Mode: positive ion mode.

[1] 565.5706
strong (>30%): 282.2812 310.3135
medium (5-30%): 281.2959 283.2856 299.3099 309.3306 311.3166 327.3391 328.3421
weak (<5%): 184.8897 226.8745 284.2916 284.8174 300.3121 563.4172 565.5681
Ion formula probably C36H73N2O2+. A better scan would help confirm this. Observed at 9.6 min.

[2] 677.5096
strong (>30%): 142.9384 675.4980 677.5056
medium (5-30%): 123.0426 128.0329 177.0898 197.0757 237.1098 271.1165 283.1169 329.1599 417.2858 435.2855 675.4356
Ion formula C37H70N2NaO7+; adduct and structure open. A better scan would help confirm this. Observed at 10.9 min.

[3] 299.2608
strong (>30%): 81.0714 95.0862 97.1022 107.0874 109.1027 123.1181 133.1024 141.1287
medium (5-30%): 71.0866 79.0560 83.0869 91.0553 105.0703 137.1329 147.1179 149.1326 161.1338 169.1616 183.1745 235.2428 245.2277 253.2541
Precursor loses CH2O2 to 253.2541. Small ions: 95.0862 C7H11+. Observed at 7.9 min.

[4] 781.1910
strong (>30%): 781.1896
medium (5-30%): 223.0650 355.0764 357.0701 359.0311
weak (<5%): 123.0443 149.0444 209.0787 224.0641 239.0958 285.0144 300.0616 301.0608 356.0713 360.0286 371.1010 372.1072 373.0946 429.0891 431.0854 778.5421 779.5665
Likely siloxane background ion. A better scan would help confirm this. Observed at 10.6 min.

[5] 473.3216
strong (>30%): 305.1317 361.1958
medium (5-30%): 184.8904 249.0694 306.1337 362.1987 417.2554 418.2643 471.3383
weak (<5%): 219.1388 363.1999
Likely formula C29H45O3P ([M+H]+, ion C29H46O3P+). Observed at 9.8 min.

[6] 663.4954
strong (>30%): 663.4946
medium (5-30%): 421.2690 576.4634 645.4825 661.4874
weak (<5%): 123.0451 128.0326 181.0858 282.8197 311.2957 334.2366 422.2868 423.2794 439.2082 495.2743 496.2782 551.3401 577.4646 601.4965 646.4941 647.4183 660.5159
Tentatively Topostin D (D640), CCCCCCCCCCCCCC(CC(=O)NCC(=O)NC(CO)C(=O)O)OC(=O)CCCCCCCCCCCC(C)C or a related isomer (C36H68N2O7, [M+Na]+). A better scan would help confirm this. Observed at 10.6 min.
Assigned peaks: 123.0451 C7H7O2+; 128.0326 C3H7NNaO3+; 181.0858 C10H13O3+; 311.2957 C20H39O2+; 334.2366 C18H33NNaO3+; 421.2690 C21H38N2NaO5+; 422.2868 C22H41NNaO5+; 576.4634 C35H62NO5+ loss of CH6NNaO2; 645.4825 C36H66N2NaO6+ loss of H2O
Possible structures for C36H68N2O7 [M+Na]+ (probability): CC(C)CCCCCCCCCCCC(=O)OC(CCCCCCCCCCC(C)C)CC(=O)NCC(=O)NC(CO)C(=O)O: 0.30; Topostin D (D640), CCCCCCCCCCCCCC(CC(=O)NCC(=O)NC(CO)C(=O)O)OC(=O)CCCCCCCCCCCC(C)C: 0.10; NAGlySer 15:0/16:0, CCCCCCCCCCCCCCC(=O)OC(CCCCCCCC)CCCCCCC(=O)NCC(=O)NC(CO)C(=O)O: 0.04; CC(C)CCCCCCCCCCCC(CC(=O)NCC(=O)NC(CO)C(=O)O)OC(=O)CCCCCCCCCCC(C)C (in silico): 0.03; not listed: 0.53

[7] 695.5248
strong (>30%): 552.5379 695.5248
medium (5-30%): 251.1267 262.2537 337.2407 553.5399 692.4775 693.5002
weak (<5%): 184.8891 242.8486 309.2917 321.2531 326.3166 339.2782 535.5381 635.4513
Ion formula C42H72NaO6+; adduct and structure open. This ion alone may not settle the call. Observed at 10.1 min.

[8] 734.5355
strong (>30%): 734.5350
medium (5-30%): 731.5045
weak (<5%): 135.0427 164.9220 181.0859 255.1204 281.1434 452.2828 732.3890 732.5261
Ion formula C44H73NNaO6+; adduct and structure open. This ion alone may not settle the call. Observed at 10.8 min.

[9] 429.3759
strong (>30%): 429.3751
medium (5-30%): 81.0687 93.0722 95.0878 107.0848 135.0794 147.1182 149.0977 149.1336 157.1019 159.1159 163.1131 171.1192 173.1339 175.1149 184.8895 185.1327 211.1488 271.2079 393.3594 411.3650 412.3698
Precursor loses H2O to 411.3650. Small ions: 157.1019 C12H13+. Observed at 10.0 min.

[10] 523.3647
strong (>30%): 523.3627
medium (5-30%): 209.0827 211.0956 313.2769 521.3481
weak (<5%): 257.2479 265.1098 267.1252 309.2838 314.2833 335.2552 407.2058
Ion formula probably C30H51O7+. This ion alone may not settle the call. Observed at 9.1 min.

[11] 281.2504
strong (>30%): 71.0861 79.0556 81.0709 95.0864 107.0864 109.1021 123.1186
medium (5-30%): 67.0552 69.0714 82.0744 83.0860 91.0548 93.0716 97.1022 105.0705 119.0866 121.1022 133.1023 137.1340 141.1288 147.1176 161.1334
Small ions: 71.0861 C5H11+. Observed at 7.9 min.

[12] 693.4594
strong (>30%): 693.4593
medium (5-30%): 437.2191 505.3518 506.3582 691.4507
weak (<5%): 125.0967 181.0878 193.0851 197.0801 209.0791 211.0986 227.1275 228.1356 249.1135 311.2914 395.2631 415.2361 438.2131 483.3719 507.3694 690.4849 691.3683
Ion formula probably C37H66NaO10+. A better scan would help confirm this. Observed at 9.6 min.

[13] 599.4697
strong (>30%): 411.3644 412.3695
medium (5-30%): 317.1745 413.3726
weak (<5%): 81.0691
Likely formula C38H62O5 ([M+H]+, ion C38H63O5+). Observed at 10.7 min.
Assigned peaks: 317.1745 C19H25O4+; 411.3644 C29H47O+
Possible structures for C38H62O5 [M+H]+ (probability): CCC(CCC(C)C1CCC2C3C(=O)C=C4CC(OC(=O)CCCCCCCC(=O)O)CCC4(C)C3CCC12C)C(C)C (in silico): 0.15; not listed: 0.85

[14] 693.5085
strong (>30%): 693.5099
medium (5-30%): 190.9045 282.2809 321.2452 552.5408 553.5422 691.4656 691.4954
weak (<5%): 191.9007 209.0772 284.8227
Ion formula probably C37H74O9P+. This ion alone may not settle the call. Observed at 10.2 min.

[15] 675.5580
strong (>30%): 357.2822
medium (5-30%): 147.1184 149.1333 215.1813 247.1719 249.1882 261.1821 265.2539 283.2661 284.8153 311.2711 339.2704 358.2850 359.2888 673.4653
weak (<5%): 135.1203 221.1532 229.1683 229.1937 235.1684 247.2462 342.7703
Ion formula probably C42H75O6+. A better scan would help confirm this. Observed at 10.4 min.

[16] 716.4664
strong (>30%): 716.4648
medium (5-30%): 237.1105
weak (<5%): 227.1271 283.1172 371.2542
Ion formula probably C34H70NO12S+. A better scan would help confirm this. Observed at 8.9 min.

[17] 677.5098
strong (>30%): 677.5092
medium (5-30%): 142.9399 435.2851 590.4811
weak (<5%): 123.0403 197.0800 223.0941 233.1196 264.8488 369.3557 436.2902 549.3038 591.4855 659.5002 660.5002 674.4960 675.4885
Ion formula C37H70N2NaO7+; adduct and structure open. Observed at 10.8 min.
Assigned peaks: 123.0403 C2H7N2O4+; 223.0941 C10H16NaO4+; 435.2851 C22H40N2NaO5+; 590.4811 C36H64NO5+ loss of CH6NNaO2; 659.5002 C37H68N2NaO6+ loss of H2O; 677.5092 precursor

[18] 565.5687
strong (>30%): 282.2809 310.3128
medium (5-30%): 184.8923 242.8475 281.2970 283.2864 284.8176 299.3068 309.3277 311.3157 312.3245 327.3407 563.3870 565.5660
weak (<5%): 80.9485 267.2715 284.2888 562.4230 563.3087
Ion formula probably C36H73N2O2+. The call may need more than this one scan. Observed at 9.9 min.

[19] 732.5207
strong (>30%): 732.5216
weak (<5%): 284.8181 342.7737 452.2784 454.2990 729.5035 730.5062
Ion formula C44H71NNaO6+; adduct and structure open. This ion alone may not settle the call. Observed at 10.3 min.

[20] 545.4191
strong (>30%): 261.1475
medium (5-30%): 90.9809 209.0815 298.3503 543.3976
Likely formula C32H58O5 ([M+Na]+, ion C32H58NaO5+). A better scan would help confirm this. Observed at 10.4 min.
Assigned peaks: 209.0815 C11H13O4+; 261.1475 C14H22NaO3+

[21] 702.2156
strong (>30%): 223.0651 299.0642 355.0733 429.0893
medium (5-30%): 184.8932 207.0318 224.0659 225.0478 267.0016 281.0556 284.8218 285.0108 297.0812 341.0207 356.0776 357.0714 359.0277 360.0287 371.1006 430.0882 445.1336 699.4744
Likely siloxane background ion. Observed at 10.1 min.

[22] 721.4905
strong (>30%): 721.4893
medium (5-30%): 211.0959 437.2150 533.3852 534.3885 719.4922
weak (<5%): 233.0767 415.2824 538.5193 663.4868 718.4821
Ion formula probably C39H70NaO10+. Observed at 10.0 min.
Assigned peaks: 211.0959 C11H15O4+; 415.2824 C24H40NaO4+; 437.2150 C21H34NaO8+; 533.3852 C32H53O6+; 663.4868 C39H67O8+ loss of H3NaO2; 721.4893 precursor

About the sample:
Organism or sample type: Homo sapiens
MS platform: maXis
Study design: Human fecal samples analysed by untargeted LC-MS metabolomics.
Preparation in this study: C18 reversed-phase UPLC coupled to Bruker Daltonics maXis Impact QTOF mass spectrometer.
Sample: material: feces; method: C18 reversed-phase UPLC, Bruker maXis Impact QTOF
Data set: ONR - Human- QTOF
